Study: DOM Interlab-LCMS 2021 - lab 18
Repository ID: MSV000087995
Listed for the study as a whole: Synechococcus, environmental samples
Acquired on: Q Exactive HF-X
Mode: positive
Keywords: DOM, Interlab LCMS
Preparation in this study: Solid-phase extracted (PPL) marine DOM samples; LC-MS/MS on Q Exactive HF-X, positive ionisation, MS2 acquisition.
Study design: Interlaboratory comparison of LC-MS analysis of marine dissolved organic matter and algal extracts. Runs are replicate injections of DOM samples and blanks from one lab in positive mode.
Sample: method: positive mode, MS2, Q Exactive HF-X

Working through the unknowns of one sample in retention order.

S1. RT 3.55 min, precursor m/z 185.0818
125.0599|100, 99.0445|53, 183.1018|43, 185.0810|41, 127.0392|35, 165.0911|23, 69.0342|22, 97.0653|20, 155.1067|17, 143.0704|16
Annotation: Precursor loses C2H2O to 143.0704, C2H4O2 to 125.0599. Fragments with one fitting formula: 99.0445 C5H7O2+, 97.0653 C6H9O+, 69.0342 C4H5O+.

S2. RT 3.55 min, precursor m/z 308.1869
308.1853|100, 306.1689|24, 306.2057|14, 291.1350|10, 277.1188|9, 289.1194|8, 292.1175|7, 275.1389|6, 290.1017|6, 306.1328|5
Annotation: Composition C17H26NO4+; not identified further. This scan alone may not settle the call.

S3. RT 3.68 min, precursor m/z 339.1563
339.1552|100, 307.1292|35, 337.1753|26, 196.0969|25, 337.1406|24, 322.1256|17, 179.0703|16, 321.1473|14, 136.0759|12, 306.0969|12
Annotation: Precursor loses CH4O to 307.1292, C8H13NO5 to 136.0759. C16H23N2O6+; most likely C16H19NO6 as [M+NH4]+. No structure assigned. Estimated probability 0.83.

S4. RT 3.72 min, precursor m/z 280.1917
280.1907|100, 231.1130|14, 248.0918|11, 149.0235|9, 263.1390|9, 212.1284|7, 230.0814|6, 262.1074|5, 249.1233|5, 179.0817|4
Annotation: Precursor loses C5H8 to 212.1284. Tentative composition C16H26NO3+. The call may need more than this one scan.

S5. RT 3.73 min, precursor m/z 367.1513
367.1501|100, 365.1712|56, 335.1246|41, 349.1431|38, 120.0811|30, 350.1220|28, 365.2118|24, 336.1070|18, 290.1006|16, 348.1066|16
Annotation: Precursor loses CH4O to 335.1246. Fragments with one fitting formula: 120.0811 C8H10N+. Often a marker: 120.0811 (phenylalanine immonium); isomers are possible.

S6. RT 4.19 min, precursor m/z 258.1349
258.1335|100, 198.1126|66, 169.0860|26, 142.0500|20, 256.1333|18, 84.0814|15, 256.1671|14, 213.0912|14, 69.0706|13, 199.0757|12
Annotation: Precursor loses C2H4O2 to 198.1126. Tentative composition C12H20NO5+.

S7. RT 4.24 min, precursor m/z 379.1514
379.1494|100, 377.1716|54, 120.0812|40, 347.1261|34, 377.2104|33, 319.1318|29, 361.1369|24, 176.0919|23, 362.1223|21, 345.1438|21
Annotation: Precursor loses CH4O to 347.1261. Fragments with one fitting formula: 120.0812 C8H10N+. Often a marker: 120.0812 (phenylalanine immonium); isomers are possible.

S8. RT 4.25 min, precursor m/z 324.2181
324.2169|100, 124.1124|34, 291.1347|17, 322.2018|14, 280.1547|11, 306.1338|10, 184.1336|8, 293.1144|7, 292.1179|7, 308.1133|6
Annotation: Tentative composition C18H30NO4+.

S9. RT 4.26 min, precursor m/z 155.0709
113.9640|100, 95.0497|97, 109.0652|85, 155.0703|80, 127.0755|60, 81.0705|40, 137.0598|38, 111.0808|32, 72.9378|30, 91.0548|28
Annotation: Precursor loses CO to 127.0755, CH2O2 to 109.0652, C2H4O2 to 95.0497, C2H2O3 to 81.0705. Composition C8H11O3+; not identified further. Estimated probability 0.99.

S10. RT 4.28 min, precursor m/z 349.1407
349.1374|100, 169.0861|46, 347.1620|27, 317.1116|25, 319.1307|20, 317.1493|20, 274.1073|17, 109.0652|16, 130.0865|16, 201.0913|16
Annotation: Precursor loses CH2O to 319.1307, C2H5NO2 to 274.1073. Tentative composition C17H21N2O6+. Estimated probability 0.59.
Ranked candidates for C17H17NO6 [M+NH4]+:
  COC(=O)C1CCC(C(=O)ON2C(=O)c3ccccc3C2=O)CC1, p=13%
  none of these, p=87%

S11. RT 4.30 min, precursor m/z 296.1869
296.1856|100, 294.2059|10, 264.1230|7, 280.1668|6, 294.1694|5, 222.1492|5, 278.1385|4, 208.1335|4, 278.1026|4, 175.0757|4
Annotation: Tentative composition C16H26NO4+.

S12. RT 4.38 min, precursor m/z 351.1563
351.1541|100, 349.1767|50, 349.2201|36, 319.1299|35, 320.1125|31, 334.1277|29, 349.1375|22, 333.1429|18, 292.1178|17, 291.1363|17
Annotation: Precursor loses CH5N to 320.1125, CH4O to 319.1299. Tentative composition C17H23N2O6+. Estimated probability 0.75.

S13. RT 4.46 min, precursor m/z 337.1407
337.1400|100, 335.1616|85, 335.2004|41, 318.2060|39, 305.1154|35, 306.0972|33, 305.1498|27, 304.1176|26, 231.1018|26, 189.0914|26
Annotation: Precursor loses CH5N to 306.0972, CH4O to 305.1154. Tentative composition C16H21N2O6+. Estimated probability 0.75.

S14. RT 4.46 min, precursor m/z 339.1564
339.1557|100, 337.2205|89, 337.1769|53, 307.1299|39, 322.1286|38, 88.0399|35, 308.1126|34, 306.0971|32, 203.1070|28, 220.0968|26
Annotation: Precursor loses NH3 to 322.1286, CH5N to 308.1126, CH4O to 307.1299. C16H23N2O6+; most likely C16H19NO6 as [M+NH4]+. No structure assigned. Estimated probability 0.83.

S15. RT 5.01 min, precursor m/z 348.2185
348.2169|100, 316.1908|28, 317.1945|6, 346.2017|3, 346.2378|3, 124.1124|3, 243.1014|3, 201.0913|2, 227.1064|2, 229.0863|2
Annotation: Precursor loses CH4O to 316.1908. C20H30NO4+; most likely C20H29NO4 as [M+H]+. No structure assigned. Estimated probability 0.82.
